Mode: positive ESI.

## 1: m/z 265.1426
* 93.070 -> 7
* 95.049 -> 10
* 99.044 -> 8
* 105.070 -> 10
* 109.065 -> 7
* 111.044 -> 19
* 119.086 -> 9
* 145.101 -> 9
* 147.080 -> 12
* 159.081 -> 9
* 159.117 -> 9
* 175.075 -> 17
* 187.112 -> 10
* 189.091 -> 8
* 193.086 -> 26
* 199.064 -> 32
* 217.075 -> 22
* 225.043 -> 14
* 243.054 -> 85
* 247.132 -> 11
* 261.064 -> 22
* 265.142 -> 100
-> Composition C15H21O4+; not identified further. A better scan would help confirm this. RT = 1.9 min

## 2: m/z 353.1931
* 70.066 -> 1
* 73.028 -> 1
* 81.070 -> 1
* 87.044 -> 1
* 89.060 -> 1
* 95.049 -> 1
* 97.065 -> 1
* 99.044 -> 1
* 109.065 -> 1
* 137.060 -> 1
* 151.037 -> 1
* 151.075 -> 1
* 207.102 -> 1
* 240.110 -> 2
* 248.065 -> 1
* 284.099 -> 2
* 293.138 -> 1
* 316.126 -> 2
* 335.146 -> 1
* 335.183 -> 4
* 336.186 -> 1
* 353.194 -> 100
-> Mass differences fit H2O to 335.183. Small ions: 89.060 C4H9O2+, 87.044 C4H7O2+, 81.070 C6H9+, 73.028 C3H5O2+, 70.066 C4H8N+. RT = 1.9 min

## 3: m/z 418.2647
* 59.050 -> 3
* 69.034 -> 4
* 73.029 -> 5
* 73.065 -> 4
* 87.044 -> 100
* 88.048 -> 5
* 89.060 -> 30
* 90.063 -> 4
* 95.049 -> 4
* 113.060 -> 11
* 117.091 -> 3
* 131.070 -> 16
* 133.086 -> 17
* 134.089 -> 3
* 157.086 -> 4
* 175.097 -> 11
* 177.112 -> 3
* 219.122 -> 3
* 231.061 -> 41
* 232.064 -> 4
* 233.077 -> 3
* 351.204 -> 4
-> C17H40NO10+; most likely C17H36O10 as [M+NH4]+. No structure assigned. (p = 0.75). RT = 1.9 min.
Chance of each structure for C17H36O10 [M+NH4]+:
COC(O)COCCOCCOCCOCCOCCOCCOCCO, p=0.17
other, p=0.83
Fragment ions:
m/z 73.029 C3H5O2+
m/z 87.044 C4H7O2+
m/z 89.060 C4H9O2+
m/z 113.060 C6H9O2+
m/z 131.070 C6H11O3+
m/z 133.086 C6H13O3+
m/z 157.086 C8H13O3+
m/z 175.097 C8H15O4+

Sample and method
Sample origin: Homo sapiens
Acquired on: Q Exactive
Study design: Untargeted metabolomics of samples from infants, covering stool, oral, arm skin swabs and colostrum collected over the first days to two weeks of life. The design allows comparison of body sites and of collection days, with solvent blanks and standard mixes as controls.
Sample metadata: extract: ethanol-water (9:1); material: oral cavity swab; time: day 8; method: C18 reverse phase, positive ESI, Q Exactive
Tags: SEED, untargeted metabolomics, fecal
Repository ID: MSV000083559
